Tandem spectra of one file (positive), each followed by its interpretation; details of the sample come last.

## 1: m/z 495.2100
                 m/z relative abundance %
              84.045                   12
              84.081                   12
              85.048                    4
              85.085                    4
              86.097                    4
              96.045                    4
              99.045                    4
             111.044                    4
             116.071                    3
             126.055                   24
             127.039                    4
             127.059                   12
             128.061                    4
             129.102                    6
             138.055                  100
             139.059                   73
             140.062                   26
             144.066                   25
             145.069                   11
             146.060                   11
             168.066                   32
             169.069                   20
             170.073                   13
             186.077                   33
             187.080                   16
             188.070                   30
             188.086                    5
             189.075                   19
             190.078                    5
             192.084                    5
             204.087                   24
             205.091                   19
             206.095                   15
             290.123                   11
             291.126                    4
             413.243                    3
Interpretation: By mass alone: 168.066 C8H10NO3+, 144.066 C6H10NO3+, 138.055 C7H8NO2+, 129.102 C6H13N2O+, 126.055 C6H8NO2+, 84.081 C5H10N+, 84.045 C4H6NO+. It comes off at 153 s.

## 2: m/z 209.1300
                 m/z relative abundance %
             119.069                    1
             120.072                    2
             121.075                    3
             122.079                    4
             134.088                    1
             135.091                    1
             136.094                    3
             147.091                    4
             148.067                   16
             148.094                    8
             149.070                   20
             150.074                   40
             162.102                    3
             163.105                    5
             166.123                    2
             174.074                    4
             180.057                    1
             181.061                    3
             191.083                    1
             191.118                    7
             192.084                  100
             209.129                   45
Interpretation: Best ion formula, uncertain: C11H17N2O2+. Much of the strong signal is not assigned to this ion. It comes off at 156 s.

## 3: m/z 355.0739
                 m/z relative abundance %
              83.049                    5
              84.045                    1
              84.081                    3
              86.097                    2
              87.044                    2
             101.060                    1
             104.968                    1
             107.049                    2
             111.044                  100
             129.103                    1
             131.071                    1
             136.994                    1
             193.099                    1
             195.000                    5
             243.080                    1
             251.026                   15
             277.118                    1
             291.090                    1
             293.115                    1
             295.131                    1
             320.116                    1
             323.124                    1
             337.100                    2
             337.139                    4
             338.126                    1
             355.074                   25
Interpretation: Candidate ion formulas, none certain: C9H15N4O11+ (71% of fragment height). By mass alone: 111.044 C6H7O2+, 83.049 C5H7O+. It comes off at 153 s.

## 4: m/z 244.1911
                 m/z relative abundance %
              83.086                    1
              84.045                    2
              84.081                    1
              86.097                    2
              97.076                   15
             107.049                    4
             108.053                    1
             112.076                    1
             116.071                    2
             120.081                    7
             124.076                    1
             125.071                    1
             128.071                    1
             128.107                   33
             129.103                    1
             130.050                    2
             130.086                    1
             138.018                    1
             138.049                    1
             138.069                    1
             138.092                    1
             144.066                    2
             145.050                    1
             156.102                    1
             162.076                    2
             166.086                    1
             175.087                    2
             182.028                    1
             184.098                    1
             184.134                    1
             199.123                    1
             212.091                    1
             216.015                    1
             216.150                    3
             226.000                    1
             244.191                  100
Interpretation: By mass alone: 144.066 C6H10NO3+, 130.050 C5H8NO3+, 128.107 C7H14NO+, 116.071 C5H10NO2+, 84.045 C4H6NO+. It comes off at 179 s.

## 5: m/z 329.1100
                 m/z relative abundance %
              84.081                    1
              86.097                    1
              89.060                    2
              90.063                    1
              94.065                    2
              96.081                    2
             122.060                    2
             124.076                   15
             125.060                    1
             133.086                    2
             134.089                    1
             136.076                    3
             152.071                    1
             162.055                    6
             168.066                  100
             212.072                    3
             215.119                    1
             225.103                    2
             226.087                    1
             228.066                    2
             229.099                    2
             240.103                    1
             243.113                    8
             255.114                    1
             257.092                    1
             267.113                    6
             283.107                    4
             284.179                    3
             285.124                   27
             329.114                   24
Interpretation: Candidate ion formulas, none certain: C12H17N4O7+ (53% of fragment height). By mass alone: 168.066 C8H10NO3+, 124.076 C7H10NO+. It comes off at 169 s.

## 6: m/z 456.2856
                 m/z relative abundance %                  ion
             100.112                    3
             101.116                    1
             107.049                  100             C7H7O+
             124.076                   11           C7H10NO+
             227.176                    4
             228.179                    4
             229.182                    3
             230.118                   15         C14H16NO2+
             230.184                    2
Interpretation: Best ion formula, uncertain: C26H38N3O4+. (p = 0.69). It comes off at 173 s.

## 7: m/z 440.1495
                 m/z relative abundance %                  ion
              84.045                    3
              84.081                    5            C5H10N+
              86.096                    3
             107.049                    2
             123.044                    2
             126.055                    2
             129.102                    3
             149.006                   19            C8H5OS+
             219.072                    4
             230.064                    3
             232.079                    4
             246.058                    3
             248.074                  100 C13H14NO2S+ (loss of C6H12N2O5)
             263.086                   11 C13H15N2O2S+ (loss of C6H11NO5)
             276.069                    9 C14H14NO3S+ (loss of C5H12N2O4)
             280.102                    5
             289.101                   14 C15H17N2O2S+ (loss of C4H9NO5)
             291.117                    3
             292.062                   10        C11H16O7S+•
             293.095                   12 C14H17N2O3S+ (loss of C5H9NO4)
             309.091                   25 C14H17N2O4S+ (loss of C5H9NO3)
             317.097                    7 C16H17N2O3S+ (loss of C3H9NO4)
             335.107                   47 C16H19N2O4S+ (loss of C3H7NO3)
             347.104                    2
             349.122                    9 C17H21N2O4S+ (loss of C2H5NO3)
             351.101                    4 C16H19N2O5S+ (loss of C3H7NO2)
             363.103                    2
             376.134                   43 C18H22N3O4S+ (loss of CH2O2 + H2O)
             376.181                    2
             377.117                   12 C18H21N2O5S+ (loss of CH5NO2)
             380.129                    6
             394.146                    7
             398.137                    6 C17H24N3O6S+ (loss of C2H2O)
             422.140                   34 C19H24N3O6S+ (loss of H2O)
             423.130                    2
             440.148                   77 C19H26N3O7S+ precursor
Interpretation: Best ion formula, uncertain: C19H26N3O7S+. (p = 0.56). It comes off at 139 s.

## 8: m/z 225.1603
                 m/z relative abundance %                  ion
             100.112                    2
             166.087                    2
             195.113                   19 C10H15N2O2+ (loss of C2H6)
             210.137                  100       C11H18N2O2+•
             225.160                   99 C12H21N2O2+ precursor
Interpretation: Best ion formula, uncertain: C12H21N2O2+. (p = 0.70). It comes off at 135 s.

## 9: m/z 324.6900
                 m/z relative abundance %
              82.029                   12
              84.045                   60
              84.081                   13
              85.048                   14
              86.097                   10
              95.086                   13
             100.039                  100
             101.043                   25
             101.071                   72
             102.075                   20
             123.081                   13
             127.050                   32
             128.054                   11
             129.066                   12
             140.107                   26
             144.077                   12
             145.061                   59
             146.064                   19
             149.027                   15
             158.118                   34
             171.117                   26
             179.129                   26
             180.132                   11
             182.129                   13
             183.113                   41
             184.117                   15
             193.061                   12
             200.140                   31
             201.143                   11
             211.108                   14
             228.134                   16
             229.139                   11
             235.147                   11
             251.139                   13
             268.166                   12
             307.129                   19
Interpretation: By mass alone: 123.081 C8H11O+, 101.071 C4H9N2O+, 100.039 C4H6NO2+, 95.086 C7H11+, 86.097 C5H12N+, 84.081 C5H10N+, 84.045 C4H6NO+, 82.029 C4H4NO+. Possible markers: 84.045 (glutamate or glutamine fragment). It comes off at 165 s.

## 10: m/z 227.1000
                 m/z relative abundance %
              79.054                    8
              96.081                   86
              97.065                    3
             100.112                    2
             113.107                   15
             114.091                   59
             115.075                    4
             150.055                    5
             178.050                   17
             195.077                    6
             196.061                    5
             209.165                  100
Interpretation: By mass alone: 114.091 C6H12NO+, 113.107 C6H13N2+, 96.081 C6H10N+. It comes off at 145 s.

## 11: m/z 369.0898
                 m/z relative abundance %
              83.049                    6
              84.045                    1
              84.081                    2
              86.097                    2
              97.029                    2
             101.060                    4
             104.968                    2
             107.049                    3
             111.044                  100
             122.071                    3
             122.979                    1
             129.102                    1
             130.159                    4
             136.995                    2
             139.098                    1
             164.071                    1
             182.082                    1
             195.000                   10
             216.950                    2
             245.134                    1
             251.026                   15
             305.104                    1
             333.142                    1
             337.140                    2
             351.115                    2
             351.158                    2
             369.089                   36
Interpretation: By mass alone: 111.044 C6H7O2+, 83.049 C5H7O+. It comes off at 179 s.

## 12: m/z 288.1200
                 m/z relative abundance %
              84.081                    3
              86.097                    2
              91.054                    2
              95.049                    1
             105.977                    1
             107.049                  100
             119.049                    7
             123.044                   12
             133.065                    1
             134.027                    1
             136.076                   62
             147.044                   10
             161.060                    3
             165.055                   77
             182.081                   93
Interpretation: Candidate ion formulas, none certain: C11H18N3O6+ (98% of fragment height). By mass alone: 136.076 C8H10NO+, 123.044 C7H7O2+, 107.049 C7H7O+. Possible markers: 136.076 (tyrosine immonium). It comes off at 150 s.

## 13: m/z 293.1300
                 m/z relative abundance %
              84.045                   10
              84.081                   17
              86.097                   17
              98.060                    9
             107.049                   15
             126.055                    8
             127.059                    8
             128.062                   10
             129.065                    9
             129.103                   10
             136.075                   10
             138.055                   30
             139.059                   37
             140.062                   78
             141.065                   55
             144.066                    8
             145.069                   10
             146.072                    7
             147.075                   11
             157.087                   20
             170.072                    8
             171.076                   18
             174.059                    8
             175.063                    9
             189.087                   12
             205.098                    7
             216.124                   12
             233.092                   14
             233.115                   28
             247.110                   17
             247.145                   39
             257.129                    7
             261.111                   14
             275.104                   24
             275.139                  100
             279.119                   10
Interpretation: By mass alone: 144.066 C6H10NO3+, 136.075 C8H10NO+, 129.103 C6H13N2O+, 126.055 C6H8NO2+, 107.049 C7H7O+, 98.060 C5H8NO+, 86.097 C5H12N+, 84.081 C5H10N+, 84.045 C4H6NO+. Possible markers: 86.097 (leucine or isoleucine immonium), 84.081 (lysine or pipecolate immonium). It comes off at 159 s.

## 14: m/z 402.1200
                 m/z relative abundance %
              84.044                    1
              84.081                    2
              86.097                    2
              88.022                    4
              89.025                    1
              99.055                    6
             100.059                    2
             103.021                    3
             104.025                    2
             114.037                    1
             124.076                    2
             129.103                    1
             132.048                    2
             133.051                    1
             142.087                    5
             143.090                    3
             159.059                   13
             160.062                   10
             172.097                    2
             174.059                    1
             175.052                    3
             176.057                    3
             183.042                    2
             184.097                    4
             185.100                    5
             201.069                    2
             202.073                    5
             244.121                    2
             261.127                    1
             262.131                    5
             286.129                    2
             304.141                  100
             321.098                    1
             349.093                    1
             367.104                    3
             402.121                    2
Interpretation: By mass alone: 160.062 C7H6N5+, 142.087 C7H12NO2+, 99.055 C4H7N2O+. It comes off at 160 s.

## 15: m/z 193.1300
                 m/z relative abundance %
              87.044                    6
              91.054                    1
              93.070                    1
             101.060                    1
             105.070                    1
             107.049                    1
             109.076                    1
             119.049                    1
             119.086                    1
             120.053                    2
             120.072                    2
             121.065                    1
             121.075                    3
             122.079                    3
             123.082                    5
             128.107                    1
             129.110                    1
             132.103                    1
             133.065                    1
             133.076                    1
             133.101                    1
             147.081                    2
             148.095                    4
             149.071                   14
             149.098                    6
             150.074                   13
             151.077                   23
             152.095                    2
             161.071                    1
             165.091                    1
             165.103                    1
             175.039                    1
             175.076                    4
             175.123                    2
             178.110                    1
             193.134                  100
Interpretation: Unknown. It comes off at 154 s.

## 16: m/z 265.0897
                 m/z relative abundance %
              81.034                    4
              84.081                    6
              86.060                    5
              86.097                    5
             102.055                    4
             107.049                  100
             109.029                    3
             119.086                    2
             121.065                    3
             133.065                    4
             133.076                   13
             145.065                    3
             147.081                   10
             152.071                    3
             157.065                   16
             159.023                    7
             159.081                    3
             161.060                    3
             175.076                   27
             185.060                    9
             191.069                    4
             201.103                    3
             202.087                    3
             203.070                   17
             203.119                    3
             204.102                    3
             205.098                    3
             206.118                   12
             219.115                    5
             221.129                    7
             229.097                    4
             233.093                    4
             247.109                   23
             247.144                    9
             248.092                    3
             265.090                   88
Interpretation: Candidate ion formulas, none certain: C14H17O3S+ (50% of fragment height). Under C14H17O3S+: main product ions: 203.070 C12H11O3+, 185.060 C12H9O2+, 175.076 C11H11O2+, 157.065 C11H9O+, 147.081 C10H11O+, 107.049 C7H7O+. It comes off at 141 s.

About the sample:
Source given for the study: environmental samples
Mass spectrometer: Q Exactive
Study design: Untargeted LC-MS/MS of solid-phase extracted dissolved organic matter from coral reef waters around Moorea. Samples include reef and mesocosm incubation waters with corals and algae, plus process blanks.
Extract: solid-phase extraction (PPL)
Material: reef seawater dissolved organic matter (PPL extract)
Setting: coral reef, Moorea
Project: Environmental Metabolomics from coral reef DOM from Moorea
